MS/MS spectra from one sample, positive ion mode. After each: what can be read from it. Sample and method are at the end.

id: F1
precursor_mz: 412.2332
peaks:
  - {mz: 119.0379, intensity: 2}
  - {mz: 127.0394, intensity: 2}
  - {mz: 136.0608, intensity: 100, label: "C5H6N5+"}
  - {mz: 137.0579, intensity: 30, label: "C6H7N3O+•"}
  - {mz: 138.0625, intensity: 3}
  - {mz: 151.0739, intensity: 3}
  - {mz: 410.2311, intensity: 1}
  - {mz: 412.2317, intensity: 26, label: "C22H30N5O3+ (precursor)"}
Result: Tentatively CCCCCC(CC(=O)CCc1ccc(O)c(OC)c1)n1cnc2c(N)ncnc21 (C22H29N5O3, [M+H]+). Class: Imidazopyrimidines. (p = 0.65). RT = 5.0 min.
Ranked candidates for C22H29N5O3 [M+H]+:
  CCCCCC(CC(=O)CCc1ccc(O)c(OC)c1)n1cnc2c(N)ncnc21: 0.65
  other: 0.35

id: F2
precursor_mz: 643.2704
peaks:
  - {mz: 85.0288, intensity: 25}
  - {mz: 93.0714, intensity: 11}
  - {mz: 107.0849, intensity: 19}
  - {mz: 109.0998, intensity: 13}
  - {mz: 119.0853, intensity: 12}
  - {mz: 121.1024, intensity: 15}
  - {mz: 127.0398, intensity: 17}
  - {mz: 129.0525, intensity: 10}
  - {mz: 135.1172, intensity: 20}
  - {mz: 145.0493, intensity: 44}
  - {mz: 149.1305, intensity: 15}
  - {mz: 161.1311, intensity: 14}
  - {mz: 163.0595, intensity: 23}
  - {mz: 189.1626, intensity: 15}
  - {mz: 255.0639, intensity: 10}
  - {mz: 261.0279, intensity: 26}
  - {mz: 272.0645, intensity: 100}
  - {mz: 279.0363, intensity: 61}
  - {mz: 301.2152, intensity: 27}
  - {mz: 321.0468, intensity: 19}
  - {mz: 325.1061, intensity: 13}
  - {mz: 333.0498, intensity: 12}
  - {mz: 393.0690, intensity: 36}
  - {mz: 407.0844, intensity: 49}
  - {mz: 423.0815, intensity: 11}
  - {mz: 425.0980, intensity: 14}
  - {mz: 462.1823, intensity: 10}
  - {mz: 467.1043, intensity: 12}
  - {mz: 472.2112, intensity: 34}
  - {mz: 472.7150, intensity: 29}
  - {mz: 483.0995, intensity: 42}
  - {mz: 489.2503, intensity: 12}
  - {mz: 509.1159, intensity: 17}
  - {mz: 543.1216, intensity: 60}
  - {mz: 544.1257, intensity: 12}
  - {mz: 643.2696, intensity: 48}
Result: Low-mass fragments fit 135.1172 C10H15+, 119.0853 C9H11+, 107.0849 C8H11+, 85.0288 C4H5O2+. No formula scored well. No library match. RT = 4.9 min

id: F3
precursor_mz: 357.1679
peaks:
  - {mz: 105.0323, intensity: 3}
  - {mz: 107.0487, intensity: 3}
  - {mz: 117.0701, intensity: 11, label: "C9H9+"}
  - {mz: 122.0352, intensity: 4}
  - {mz: 131.0494, intensity: 25, label: "C9H7O+"}
  - {mz: 137.0591, intensity: 100, label: "C8H9O2+"}
  - {mz: 138.0609, intensity: 9}
  - {mz: 145.0638, intensity: 57, label: "C10H9O+"}
  - {mz: 146.0695, intensity: 8}
  - {mz: 155.0847, intensity: 3}
  - {mz: 162.0663, intensity: 11, label: "C10H10O2+•"}
  - {mz: 163.0735, intensity: 20}
  - {mz: 177.0904, intensity: 56, label: "C11H13O2+"}
  - {mz: 178.0922, intensity: 6}
  - {mz: 179.0756, intensity: 3}
  - {mz: 265.0836, intensity: 2}
  - {mz: 317.0331, intensity: 3}
  - {mz: 335.0498, intensity: 15}
  - {mz: 336.0527, intensity: 2}
  - {mz: 347.0444, intensity: 4}
Result: Likely Hexahydrocurcumin, COc1cc(CCC(=O)CC(O)CCc2ccc(O)c(OC)c2)ccc1O (C21H26O6, [M+H-H2O]+). Class: Diarylheptanoids. (p = 0.72). RT = 4.8 min.
Ranked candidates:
  Hexahydrocurcumin, COc1cc(CCC(=O)CC(O)CCc2ccc(O)c(OC)c2)ccc1O as [M+H-H2O]+: 0.72
  Gingerenone A, COc1cc(CCC=CC(=O)CCc2ccc(O)c(OC)c2)ccc1O as [M+H]+: 0.04
  other: 0.24

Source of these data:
Source given for the study: food metagenome
Instrument: maXis
Material: chicken from butter chicken dish, Indian
Extract: ethanol
Method: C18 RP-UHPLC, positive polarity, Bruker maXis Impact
Study: GFOP - Food - Plate5 meat
Tags: Global FoodOmics, food, metabolome, meat, raw, microbiome
